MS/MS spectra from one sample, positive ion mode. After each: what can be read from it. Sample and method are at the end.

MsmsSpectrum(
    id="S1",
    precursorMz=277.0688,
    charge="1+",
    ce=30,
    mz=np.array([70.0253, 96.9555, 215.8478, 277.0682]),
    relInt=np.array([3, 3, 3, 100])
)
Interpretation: The ion is C9H18KO7+. This ion alone may not settle the call. It comes off at 375 s.

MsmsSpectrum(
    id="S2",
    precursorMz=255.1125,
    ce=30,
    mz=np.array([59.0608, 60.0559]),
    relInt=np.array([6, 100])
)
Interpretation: Ion formula probably C7H19N4O4S+. (p = 0.53). It comes off at 375 s.
Peak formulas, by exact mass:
m/z 59.0608 C2H7N2+

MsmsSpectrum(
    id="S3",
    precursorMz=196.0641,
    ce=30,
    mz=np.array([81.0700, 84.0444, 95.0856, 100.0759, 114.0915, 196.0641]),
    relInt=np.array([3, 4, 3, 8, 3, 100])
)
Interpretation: Likely MES, O=S(=O)(O)CCN1CCOCC1 or a close isomer (C6H13NO4S, [M+H]+). (p = 0.87) The spectrum may be mixed. It comes off at 376 s.
Possible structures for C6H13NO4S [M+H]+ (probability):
0.47 MES, O=S(=O)(O)CCN1CCOCC1
0.53 none of these
Peak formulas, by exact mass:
m/z 81.0700 C6H9+
m/z 84.0444 C4H6NO+
m/z 100.0759 C5H10NO+
m/z 114.0915 C6H12NO+
m/z 196.0641 C6H14NO4S+ (precursor)

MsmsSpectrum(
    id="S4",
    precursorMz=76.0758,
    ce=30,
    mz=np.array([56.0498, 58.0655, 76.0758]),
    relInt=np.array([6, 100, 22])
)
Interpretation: Likely N-Methylethanolamine, CNCCO (C3H9NO, [M+H]+). Likely class: Organonitrogen compounds. (p = 0.74). It comes off at 376 s.
Possible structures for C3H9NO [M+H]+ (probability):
0.74 N-Methylethanolamine, CNCCO
0.04 Trimethylamine N-oxide, C[N+](C)(C)[O-]
0.22 none of these
Peak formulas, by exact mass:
m/z 58.0655 C3H8N+
m/z 76.0758 C3H10NO+ (precursor)

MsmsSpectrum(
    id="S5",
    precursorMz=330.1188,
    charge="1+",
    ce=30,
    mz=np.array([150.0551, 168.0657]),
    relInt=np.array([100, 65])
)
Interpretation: Ion C14H20NO8+, likely [M+H]+ of C14H19NO8; structure open. (p = 0.96). It comes off at 377 s.
Peak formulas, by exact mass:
m/z 150.0551 C8H8NO2+
m/z 168.0657 C8H10NO3+

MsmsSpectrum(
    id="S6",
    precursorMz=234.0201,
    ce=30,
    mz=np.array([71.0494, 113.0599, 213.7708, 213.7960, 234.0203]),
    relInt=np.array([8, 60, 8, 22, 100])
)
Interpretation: Likely MES, O=S(=O)(O)CCN1CCOCC1 (C6H13NO4S, [M+K]+). This ion alone may not settle the call. (p = 0.87). It comes off at 378 s.
Peak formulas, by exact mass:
m/z 71.0494 C4H7O+
m/z 113.0599 C6H9O2+
m/z 234.0203 C6H13KNO4S+ (precursor)

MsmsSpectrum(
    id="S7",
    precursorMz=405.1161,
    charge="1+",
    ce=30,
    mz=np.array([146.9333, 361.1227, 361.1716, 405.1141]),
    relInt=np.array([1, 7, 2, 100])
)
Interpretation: The ion is C15H26KO10+. This ion alone may not settle the call. It comes off at 378 s.

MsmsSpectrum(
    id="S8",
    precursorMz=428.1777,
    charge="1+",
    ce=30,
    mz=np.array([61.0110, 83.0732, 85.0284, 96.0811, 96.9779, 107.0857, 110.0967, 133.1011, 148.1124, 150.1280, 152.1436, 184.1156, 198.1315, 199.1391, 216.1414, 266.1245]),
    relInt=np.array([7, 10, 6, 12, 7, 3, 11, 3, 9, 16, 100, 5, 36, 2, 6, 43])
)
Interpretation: Ion formula probably C17H34NO7S2+. (p = 0.54). It comes off at 378 s.
Possible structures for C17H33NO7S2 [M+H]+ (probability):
0.15 C[S+]([O-])CCCCCCCCCC(=NO)SC1OC(CO)C(O)C(O)C1O (in silico)
0.85 none of these
Peak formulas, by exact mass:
m/z 61.0110 C2H5S+
m/z 85.0284 C4H5O2+
m/z 96.0811 C6H10N+
m/z 96.9779 CH5OS2+
m/z 110.0967 C7H12N+
m/z 148.1124 C10H14N+
m/z 150.1280 C10H16N+
m/z 152.1436 C10H18N+
m/z 184.1156 C10H18NS+
m/z 198.1315 C11H20NS+
m/z 216.1414 C11H22NOS+
m/z 266.1245 C11H24NO2S2+

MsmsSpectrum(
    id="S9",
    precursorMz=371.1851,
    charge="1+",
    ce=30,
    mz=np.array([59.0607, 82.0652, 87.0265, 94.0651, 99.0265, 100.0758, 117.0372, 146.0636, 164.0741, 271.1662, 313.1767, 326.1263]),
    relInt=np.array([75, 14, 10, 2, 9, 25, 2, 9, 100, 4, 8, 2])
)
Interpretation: Fragments with one fitting formula: 100.0758 C5H10NO+, 82.0652 C5H8N+, 59.0607 C2H7N2+. It comes off at 379 s.

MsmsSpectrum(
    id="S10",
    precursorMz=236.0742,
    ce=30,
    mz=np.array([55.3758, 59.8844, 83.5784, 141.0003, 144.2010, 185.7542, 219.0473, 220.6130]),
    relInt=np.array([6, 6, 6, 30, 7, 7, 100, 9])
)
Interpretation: C12H10O2S, seen as [M+NH4]+; assigned to Diphenylsulfone, O=S(=O)(c1ccccc1)c1ccccc1. Likely class: Benzene and substituted derivatives. (p = 0.95). It comes off at 379 s.
Possible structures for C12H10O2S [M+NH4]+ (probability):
0.95 Diphenylsulfone, O=S(=O)(c1ccccc1)c1ccccc1
0.05 none of these
Peak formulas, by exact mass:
m/z 141.0003 C6H5O2S+ (piece *S(=O)(=O)c1ccccc1)
m/z 219.0473 C12H11O2S+

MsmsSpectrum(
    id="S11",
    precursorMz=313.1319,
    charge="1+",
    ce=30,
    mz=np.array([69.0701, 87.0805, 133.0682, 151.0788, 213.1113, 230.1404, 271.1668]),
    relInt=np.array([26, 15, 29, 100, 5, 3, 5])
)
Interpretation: Ion C12H25O7S+, likely [M+H]+ of C12H24O7S; structure open. (p = 0.76). It comes off at 380 s.
Possible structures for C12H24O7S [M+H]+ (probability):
0.14 C[S+]([O-])CCCCCOC1OC(CO)C(O)C(O)C1O (in silico)
0.86 none of these
Peak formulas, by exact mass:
m/z 69.0701 C5H9+
m/z 87.0805 C5H11O+
m/z 133.0682 C6H13OS+
m/z 151.0788 C6H15O2S+

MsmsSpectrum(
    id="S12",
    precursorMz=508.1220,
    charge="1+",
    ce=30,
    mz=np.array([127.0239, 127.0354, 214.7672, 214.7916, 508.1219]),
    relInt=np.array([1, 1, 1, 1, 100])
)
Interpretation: The ion is C21H27KNO11+. This ion alone may not settle the call. It comes off at 380 s.

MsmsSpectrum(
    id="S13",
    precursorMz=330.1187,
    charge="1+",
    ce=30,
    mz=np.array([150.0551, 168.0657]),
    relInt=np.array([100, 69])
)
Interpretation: Ion C14H20NO8+, likely [M+H]+ of C14H19NO8; structure open. (p = 0.96). It comes off at 381 s.
Peak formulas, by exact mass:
m/z 150.0551 C8H8NO2+
m/z 168.0657 C8H10NO3+

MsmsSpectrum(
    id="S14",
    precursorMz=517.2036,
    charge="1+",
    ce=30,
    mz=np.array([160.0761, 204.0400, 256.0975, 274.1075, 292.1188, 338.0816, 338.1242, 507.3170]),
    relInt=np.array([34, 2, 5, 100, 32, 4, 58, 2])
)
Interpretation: Tentative formulas, best first: C22H33N2O12+ 0.79. Assuming C22H33N2O12+: assigned ions: 338.1242 C16H20NO7+, 292.1188 C15H18NO5+, 274.1075 C15H16NO4+, 256.0975 C15H14NO3+, 160.0761 C10H10NO+. It comes off at 382 s.

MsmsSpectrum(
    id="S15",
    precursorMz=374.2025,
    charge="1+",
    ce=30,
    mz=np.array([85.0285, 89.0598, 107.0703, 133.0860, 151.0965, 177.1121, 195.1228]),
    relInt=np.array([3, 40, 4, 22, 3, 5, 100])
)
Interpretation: [M+NH4]+ of C14H28O10; a weak lead is OCCOCCOCCOCCOC1OC(CO)C(O)C(O)C1O or something close to it. Likely class: Organooxygen compounds. (p = 0.69). It comes off at 382 s.
Possible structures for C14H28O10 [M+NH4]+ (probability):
0.69 OCCOCCOCCOCCOC1OC(CO)C(O)C(O)C1O
0.31 none of these
Peak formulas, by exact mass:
m/z 89.0598 C4H9O2+
m/z 107.0703 C4H11O3+
m/z 133.0860 C6H13O3+
m/z 177.1121 C8H17O4+
m/z 195.1228 C8H19O5+

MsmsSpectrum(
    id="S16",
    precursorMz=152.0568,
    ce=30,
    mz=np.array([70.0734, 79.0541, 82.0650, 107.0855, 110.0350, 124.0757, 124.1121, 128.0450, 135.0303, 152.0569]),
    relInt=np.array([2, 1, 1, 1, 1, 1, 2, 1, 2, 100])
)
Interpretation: The ion is C5H6N5O+. It comes off at 382 s.

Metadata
Species: Arabidopsis thaliana
Mass spectrometer: Thermo Q Exactive HF hybrid Orbitrap
Run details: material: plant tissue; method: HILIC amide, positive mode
Study: Arabidopsis Nit1 knockout metabolomics
